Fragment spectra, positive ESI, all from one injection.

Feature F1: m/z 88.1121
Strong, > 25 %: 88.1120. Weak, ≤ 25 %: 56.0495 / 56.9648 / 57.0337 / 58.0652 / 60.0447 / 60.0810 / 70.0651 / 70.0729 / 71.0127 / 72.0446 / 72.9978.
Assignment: Likely formula C5H13N ([M+H]+, ion C5H14N+). Eluted at 596 s.

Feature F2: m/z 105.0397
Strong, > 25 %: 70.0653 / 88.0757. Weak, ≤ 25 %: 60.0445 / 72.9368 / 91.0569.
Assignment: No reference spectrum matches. No formula scored well. Eluted at 629 s.

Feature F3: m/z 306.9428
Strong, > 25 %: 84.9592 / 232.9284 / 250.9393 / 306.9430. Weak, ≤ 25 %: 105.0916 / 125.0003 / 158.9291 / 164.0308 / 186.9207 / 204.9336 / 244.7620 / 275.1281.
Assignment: Reads as inorganic or metal-containing ion. Eluted at 584 s.

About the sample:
Organism: Mus musculus
Instrument: Q Exactive HF
Material: pancreatic islets
Study: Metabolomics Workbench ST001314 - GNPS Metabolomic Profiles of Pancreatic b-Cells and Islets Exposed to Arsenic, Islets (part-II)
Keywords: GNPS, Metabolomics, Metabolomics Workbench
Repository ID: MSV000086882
